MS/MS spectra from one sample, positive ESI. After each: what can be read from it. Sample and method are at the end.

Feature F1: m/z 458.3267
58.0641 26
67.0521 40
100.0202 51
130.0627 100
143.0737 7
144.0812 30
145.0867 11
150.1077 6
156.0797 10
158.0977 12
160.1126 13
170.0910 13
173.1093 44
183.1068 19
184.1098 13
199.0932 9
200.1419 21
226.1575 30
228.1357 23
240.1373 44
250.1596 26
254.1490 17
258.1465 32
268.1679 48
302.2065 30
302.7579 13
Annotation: Tentative composition C28H44NO4+. Retention time: 420 s.
Peak assignments: 58.0641: C3H8N+; 144.0812: C10H10N+; 156.0797: C11H10N+; 160.1126: C11H14N+; 200.1419: C14H18N+; 226.1575: C16H20N+; 240.1373: C16H18NO+; 250.1596: C18H20N+; 268.1679: C18H22NO+

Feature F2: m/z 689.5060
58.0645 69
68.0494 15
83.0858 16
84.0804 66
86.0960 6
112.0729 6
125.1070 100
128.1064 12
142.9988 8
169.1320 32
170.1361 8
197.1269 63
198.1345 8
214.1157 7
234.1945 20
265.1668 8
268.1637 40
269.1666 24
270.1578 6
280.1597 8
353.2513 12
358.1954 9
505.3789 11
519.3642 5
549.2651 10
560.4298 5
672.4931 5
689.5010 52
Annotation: Fragments with one fitting formula: 125.1070 C7H13N2+, 86.0960 C5H12N+, 84.0804 C5H10N+, 83.0858 C6H11+, 68.0494 C4H6N+, 58.0645 C3H8N+. Formula: undetermined. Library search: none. Retention time: 442 s.

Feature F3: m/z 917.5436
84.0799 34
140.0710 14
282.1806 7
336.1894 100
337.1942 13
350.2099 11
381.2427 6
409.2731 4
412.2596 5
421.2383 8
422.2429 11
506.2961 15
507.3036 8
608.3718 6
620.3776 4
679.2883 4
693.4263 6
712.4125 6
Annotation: Fragments with one fitting formula: 140.0710 C7H10NO2+, 84.0799 C5H10N+. Formula: undetermined. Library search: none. Retention time: 460 s.

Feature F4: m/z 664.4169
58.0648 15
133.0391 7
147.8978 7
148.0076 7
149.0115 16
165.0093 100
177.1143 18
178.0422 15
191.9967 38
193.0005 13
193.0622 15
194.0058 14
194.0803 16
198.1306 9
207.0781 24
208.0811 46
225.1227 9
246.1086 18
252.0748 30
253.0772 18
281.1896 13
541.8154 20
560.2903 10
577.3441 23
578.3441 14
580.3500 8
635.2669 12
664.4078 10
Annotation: Fragments with one fitting formula: 58.0648 C3H8N+. Tentative formulas, best first: C33H63NO10P+, score 0.22. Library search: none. Retention time: 515 s.

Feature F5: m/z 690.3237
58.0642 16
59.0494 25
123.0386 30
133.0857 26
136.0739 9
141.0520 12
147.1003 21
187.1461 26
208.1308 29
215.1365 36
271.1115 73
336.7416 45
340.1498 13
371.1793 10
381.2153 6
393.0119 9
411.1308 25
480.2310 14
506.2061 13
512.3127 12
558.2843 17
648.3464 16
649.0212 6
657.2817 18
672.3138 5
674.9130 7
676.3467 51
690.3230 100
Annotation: Precursor loses C5H8O4 to 558.2843. Fragments with one fitting formula: 59.0494 C3H7O+, 58.0642 C3H8N+. Formula: undetermined. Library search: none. Retention time: 363 s.

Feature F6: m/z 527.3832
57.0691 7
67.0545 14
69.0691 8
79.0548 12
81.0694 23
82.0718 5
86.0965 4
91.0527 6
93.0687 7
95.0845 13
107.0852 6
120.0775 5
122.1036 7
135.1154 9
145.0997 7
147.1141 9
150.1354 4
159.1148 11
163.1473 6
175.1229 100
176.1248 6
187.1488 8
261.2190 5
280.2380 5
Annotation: Fragments with one fitting formula: 163.1473 C12H19+, 107.0852 C8H11+, 81.0694 C6H9+, 79.0548 C6H7+, 69.0691 C5H9+, 67.0545 C5H7+, 57.0691 C4H9+. Formula: undetermined. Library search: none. Retention time: 478 s.

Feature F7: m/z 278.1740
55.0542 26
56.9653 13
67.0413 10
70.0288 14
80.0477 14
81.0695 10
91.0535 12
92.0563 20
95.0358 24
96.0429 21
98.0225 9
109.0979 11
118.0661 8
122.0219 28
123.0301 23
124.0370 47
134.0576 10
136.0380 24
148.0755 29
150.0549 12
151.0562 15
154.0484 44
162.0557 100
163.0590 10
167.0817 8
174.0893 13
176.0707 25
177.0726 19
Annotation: Tentative composition C16H24NO3+. Retention time: 471 s.

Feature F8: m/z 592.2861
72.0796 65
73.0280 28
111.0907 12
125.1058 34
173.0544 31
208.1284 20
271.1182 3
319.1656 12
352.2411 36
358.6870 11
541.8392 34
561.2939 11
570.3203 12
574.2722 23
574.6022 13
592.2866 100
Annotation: Fragments with one fitting formula: 173.0544 C6H9N2O4+, 111.0907 C6H11N2+, 73.0280 C3H5O2+. Formula: undetermined. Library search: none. Retention time: 418 s.

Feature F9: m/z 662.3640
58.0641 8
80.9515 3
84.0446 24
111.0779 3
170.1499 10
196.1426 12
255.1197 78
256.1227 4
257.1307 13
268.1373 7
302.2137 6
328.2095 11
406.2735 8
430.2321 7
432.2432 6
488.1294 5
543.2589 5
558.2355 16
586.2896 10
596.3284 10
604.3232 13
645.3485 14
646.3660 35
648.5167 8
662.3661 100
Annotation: Fragments with one fitting formula: 84.0446 C4H6NO+, 58.0641 C3H8N+. Formula: undetermined. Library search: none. Retention time: 433 s.

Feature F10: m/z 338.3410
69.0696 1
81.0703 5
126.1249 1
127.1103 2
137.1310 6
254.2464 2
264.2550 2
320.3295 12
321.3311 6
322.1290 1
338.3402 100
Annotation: Tentative composition C22H44NO+. Retention time: 375 s.
Peak assignments: 69.0696: C5H9+; 81.0703: C6H9+; 254.2464: C16H32NO+ loss of C6H12; 320.3295: C22H42N+ loss of H2O; 338.3402: C22H44NO+ precursor

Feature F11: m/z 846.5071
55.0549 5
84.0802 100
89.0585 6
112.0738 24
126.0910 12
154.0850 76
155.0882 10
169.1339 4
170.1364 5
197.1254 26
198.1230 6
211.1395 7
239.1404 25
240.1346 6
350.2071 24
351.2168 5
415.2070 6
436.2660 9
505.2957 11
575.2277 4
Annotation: Fragments with one fitting formula: 84.0802 C5H10N+, 55.0549 C4H7+. Formula: undetermined. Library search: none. Retention time: 475 s.

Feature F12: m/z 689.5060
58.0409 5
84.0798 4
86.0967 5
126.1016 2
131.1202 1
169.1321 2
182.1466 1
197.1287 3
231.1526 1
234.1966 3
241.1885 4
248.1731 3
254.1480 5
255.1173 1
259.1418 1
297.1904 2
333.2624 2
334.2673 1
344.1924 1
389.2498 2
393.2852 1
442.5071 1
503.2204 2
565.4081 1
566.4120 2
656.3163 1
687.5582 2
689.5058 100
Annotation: Fragments with one fitting formula: 126.1016 C6H12N3+, 86.0967 C5H12N+, 84.0798 C5H10N+. Formula: undetermined. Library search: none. Retention time: 503 s.

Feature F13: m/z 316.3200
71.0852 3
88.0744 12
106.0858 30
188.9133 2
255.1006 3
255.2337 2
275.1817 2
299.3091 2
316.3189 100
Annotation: Tentative composition C19H42NO2+. Retention time: 482 s.
Peak assignments: 71.0852: C5H11+; 106.0858: C4H12NO2+; 316.3189: C19H42NO2+ precursor
Structure candidates, most likely first: FA 19:0, CCCCCCCCCCCCCCCCCCC(=O)O as [M+NH4]+, p=0.30; Methyl stearate, CCCCCCCCCCCCCCCCCC(=O)OC as [M+NH4]+, p=0.10; 2-[2-hydroxyethyl(pentadecyl)amino]ethanol, CCCCCCCCCCCCCCCN(CCO)CCO as [M+H]+, p=0.06; something else, p=0.54

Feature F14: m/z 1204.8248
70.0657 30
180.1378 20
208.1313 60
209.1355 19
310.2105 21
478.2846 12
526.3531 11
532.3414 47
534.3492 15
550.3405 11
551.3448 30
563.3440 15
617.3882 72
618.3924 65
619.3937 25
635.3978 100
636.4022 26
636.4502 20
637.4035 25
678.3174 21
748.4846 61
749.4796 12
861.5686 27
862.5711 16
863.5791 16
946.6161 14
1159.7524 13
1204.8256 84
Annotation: Ion formula C61H110N11O13+; adduct and structure open. Much of the strong signal is not assigned to this ion. Retention time: 508 s.

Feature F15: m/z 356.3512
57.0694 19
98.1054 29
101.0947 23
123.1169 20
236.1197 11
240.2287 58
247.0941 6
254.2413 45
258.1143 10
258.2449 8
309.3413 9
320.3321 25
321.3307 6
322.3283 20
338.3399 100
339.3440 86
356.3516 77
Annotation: Likely formula C22H45NO2 ([M+H]+, ion C22H46NO2+). Retention time: 373 s.

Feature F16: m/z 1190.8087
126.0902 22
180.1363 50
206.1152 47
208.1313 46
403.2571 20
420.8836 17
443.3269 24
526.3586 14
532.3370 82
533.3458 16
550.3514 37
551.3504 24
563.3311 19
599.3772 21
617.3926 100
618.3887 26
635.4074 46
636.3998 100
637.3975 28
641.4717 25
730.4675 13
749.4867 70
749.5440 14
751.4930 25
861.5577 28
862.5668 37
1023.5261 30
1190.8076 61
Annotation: Tentative composition C60H108N11O13+. Much of the strong signal is not assigned to this ion. Retention time: 499 s.

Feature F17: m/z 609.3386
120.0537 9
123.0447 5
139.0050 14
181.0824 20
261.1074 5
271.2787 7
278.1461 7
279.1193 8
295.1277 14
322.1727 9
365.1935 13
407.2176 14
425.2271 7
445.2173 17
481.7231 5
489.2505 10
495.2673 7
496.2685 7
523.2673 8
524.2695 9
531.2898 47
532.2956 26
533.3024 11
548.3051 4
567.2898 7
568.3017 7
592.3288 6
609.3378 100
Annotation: Precursor loses C3H6 to 567.2898, C6H6 to 531.2898. Fragments with one fitting formula: 123.0447 C7H7O2+. Formula: undetermined. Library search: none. Retention time: 418 s.

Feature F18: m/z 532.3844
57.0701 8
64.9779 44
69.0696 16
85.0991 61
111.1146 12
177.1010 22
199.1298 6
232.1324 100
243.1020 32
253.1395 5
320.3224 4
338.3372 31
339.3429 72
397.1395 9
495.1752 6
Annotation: Fragments with one fitting formula: 69.0696 C5H9+, 57.0701 C4H9+. Formula: undetermined. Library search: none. Retention time: 385 s.

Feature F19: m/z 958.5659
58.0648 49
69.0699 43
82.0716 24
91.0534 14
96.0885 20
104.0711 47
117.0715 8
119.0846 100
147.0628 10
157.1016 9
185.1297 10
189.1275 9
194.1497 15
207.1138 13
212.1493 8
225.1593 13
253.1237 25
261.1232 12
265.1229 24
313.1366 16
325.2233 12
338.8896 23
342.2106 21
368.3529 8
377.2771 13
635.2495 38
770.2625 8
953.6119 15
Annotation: Fragments with one fitting formula: 157.1016 C12H13+, 119.0846 C9H11+, 104.0711 C4H10NO2+, 91.0534 C7H7+, 69.0699 C5H9+, 58.0648 C3H8N+. Formula: undetermined. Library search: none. Retention time: 466 s.

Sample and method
The study covers: Tolypocladium inflatum, Tolypocladium geodes, Tolypocladium cylindrosporum, Tolypocladium tundrense
Instrument: 6545 Q-TOF LC/MS
Preparation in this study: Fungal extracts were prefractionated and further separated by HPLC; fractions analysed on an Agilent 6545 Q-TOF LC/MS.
Study design: Prefractions and HPLC fractions from four Tolypocladium fungal species were analysed by LC-MS and molecular networking to find peptaibols and related peptides such as tolypocladamide. The runs include methanol blanks and successive fractionation steps of T. inflatum.
Dataset: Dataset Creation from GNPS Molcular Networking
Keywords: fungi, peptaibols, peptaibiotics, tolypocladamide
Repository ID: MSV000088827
